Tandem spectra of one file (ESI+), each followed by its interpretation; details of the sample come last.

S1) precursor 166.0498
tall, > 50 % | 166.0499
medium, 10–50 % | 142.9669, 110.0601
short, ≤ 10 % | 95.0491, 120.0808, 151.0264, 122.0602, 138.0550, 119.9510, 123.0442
Ion C8H8NO3+, likely [M+H]+ of C8H7NO3; structure open. Retention 949 s.

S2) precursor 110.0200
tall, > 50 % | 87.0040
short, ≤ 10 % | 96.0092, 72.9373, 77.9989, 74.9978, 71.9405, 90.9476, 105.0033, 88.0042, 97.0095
Probably not a sample metabolite as such: magnesium adduct ion, MgC2H4N3O+. Retention 931 s.

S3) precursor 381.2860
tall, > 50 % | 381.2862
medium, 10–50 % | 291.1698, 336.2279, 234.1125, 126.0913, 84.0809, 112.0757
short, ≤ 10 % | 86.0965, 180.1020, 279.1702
Precursor loses C2H7N to 336.2279. Fragments with one fitting formula: 126.0913 C7H12NO+, 112.0757 C6H10NO+, 86.0965 C5H12N+, 84.0809 C5H10N+. Often a marker: 86.0965 (leucine or isoleucine immonium), 84.0809 (lysine or pipecolate immonium); isomers are possible. Tentative formulas, best first: C20H37N4O3+, score 0.13. Retention 930 s.

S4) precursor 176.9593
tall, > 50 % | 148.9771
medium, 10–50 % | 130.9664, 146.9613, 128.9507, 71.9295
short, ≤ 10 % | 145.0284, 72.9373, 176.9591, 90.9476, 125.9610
Likely inorganic or metal-containing ion. Retention 955 s.

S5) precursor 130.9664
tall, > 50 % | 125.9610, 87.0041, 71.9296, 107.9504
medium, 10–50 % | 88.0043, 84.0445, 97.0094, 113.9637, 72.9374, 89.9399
Probably not a sample metabolite as such: iron adduct ion, FeC2H5NO2+. Retention 941 s.

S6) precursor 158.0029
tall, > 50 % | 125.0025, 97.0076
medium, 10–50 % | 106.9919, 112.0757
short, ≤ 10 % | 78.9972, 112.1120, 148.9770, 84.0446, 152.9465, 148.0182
Unassigned. Retention 947 s.

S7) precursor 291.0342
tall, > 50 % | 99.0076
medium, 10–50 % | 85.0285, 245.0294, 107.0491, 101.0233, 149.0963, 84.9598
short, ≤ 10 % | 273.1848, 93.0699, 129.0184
Best ion formula, uncertain: C10H11O10+. Retention 936 s.
Assigned peaks: 85.0285 C4H5O2+ | 99.0076 C4H3O3+ | 101.0233 C4H5O3+ | 107.0491 C7H7O+ | 129.0184 C5H5O4+ | 245.0294 C9H9O8+

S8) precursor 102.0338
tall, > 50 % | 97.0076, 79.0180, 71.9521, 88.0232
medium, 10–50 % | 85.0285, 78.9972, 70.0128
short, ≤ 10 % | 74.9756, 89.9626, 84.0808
No annotation. Retention 943 s.

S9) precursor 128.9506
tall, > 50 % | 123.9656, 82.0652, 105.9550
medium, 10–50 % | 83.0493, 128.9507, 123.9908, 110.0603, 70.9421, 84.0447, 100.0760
Unknown. Retention 956 s.

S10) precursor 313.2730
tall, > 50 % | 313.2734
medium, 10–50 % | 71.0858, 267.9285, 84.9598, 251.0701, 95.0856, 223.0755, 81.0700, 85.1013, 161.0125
Best ion formula, uncertain: C19H37O3+. Retention 931 s.

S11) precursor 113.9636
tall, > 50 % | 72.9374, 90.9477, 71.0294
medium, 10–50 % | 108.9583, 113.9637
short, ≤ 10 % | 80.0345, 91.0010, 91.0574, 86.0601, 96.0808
Probably not a sample metabolite as such: iron adduct ion, FeC2H4NO+. Retention 933 s.

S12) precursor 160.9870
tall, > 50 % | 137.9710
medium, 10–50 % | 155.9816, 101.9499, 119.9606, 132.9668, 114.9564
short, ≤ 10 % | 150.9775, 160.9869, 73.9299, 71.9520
Likely inorganic or metal-containing ion. Retention 933 s.

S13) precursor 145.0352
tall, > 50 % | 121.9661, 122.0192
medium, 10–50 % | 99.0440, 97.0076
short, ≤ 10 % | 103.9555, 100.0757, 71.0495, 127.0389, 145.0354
Fragments with one fitting formula: 99.0440 C5H7O2+. Retention 938 s.

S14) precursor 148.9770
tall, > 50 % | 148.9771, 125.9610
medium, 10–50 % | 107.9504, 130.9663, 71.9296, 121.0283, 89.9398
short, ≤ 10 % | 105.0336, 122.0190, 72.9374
Probably not a sample metabolite as such: iron adduct ion, FeC2H7NO3+. Retention 952 s.

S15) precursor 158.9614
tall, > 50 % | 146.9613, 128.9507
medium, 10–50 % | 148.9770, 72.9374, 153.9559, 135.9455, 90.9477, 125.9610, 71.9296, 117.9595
Likely inorganic or metal-containing ion. Retention 936 s.

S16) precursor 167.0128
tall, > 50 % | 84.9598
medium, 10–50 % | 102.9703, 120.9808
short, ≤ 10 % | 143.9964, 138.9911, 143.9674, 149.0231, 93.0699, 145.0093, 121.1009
Likely inorganic or metal-containing ion. Retention 944 s.

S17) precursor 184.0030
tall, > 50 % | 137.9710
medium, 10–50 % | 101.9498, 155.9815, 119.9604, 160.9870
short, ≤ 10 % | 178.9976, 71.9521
Likely inorganic or metal-containing ion. Retention 941 s.

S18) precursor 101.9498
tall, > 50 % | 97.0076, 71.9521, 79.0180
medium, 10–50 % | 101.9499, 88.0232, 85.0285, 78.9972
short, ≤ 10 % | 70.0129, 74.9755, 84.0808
Unknown. Retention 947 s.

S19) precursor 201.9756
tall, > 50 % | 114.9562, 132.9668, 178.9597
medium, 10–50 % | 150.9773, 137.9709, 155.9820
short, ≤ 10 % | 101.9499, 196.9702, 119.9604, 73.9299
Likely inorganic or metal-containing ion. Retention 931 s.

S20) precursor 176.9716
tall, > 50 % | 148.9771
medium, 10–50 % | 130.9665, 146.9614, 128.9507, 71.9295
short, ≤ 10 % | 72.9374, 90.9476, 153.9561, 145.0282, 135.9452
Likely inorganic or metal-containing ion. Retention 960 s.

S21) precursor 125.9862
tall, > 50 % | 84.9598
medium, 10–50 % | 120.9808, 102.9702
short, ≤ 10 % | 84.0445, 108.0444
Probably not a sample metabolite as such: calcium adduct ion, CaC3H4NO2+. Retention 942 s.

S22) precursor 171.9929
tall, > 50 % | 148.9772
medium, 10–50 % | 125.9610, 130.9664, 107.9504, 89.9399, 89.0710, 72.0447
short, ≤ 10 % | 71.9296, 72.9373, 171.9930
Probably not a sample metabolite as such: iron adduct ion, FeC4H8N2O2+. Retention 944 s.

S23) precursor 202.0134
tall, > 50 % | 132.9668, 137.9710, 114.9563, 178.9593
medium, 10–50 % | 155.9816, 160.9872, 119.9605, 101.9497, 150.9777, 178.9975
Likely inorganic or metal-containing ion. Retention 956 s.

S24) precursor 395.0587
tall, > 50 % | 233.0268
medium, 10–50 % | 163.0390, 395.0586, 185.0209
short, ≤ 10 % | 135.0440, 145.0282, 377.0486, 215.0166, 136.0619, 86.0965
[M+Na]+ of C15H16O11; best candidate, uncertain: 2-O-caffeoylglucaric acid, O=C(C=Cc1ccc(O)c(O)c1)OC(C(=O)O)C(O)C(O)C(O)C(=O)O. Likely class: Organooxygen compounds. Retention 933 s.
Candidates for C15H16O11 [M+Na]+, with the chance of each: 0.60 2-O-caffeoylglucaric acid, O=C(C=Cc1ccc(O)c(O)c1)OC(C(=O)O)C(O)C(O)C(O)C(=O)O | 0.04 O=C(C=Cc1ccc(O)c(O)c1)OC(=O)C(O)C(O)C(O)C(O)C(=O)O | 0.36 none of these
Assigned peaks: 135.0440 C8H7O2+ | 145.0282 C9H5O2+ | 163.0390 C9H7O3+ | 185.0209 C9H6NaO3+ | 215.0166 C6H8NaO7+ | 233.0268 C6H10NaO8+ | 377.0486 C15H14NaO10+ | 395.0586 precursor

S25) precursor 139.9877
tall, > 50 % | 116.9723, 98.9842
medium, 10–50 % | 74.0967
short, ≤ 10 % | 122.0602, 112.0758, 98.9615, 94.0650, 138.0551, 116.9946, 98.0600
Likely inorganic or metal-containing ion. Retention 941 s.

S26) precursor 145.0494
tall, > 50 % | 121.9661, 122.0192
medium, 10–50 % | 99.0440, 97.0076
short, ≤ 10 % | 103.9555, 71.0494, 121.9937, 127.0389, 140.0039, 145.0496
The ion is C6H9O4+. Some main peaks are unassigned, so the spectrum may be mixed. Retention 958 s.

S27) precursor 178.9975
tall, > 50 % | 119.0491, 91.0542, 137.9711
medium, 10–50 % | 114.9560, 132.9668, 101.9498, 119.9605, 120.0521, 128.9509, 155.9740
Likely inorganic or metal-containing ion. Retention 944 s.

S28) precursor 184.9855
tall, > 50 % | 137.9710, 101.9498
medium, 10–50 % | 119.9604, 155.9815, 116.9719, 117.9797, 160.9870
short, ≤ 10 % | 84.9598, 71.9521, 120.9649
Likely inorganic or metal-containing ion. Retention 930 s.

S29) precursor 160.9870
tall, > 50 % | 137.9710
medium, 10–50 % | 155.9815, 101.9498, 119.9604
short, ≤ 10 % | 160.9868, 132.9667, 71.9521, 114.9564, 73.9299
Likely inorganic or metal-containing ion. Retention 954 s.

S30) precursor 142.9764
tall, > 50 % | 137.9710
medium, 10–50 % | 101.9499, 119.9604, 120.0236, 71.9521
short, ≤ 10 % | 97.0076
Likely inorganic or metal-containing ion. Retention 960 s.

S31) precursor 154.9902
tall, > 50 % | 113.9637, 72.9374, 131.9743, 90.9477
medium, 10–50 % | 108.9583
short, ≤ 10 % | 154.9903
Likely inorganic or metal-containing ion. Retention 943 s.

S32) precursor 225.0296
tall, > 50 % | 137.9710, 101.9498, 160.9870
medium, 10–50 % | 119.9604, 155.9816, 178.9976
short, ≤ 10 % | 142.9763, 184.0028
Likely inorganic or metal-containing ion. Retention 938 s.

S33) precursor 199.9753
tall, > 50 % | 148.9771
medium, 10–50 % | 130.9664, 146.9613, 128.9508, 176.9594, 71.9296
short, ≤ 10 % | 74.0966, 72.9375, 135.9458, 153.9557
Likely inorganic or metal-containing ion. Retention 939 s.

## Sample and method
Source: Solanum lycopersicum
MS platform: Q Exactive
Study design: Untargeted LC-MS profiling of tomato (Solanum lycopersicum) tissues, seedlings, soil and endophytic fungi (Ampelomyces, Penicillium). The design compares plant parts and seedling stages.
Time: 48h
Extract: methanol-water (1:1)
Method: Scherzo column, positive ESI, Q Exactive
Material: Seedling
Dataset: Tomato Endophyte Positive Mode
Repository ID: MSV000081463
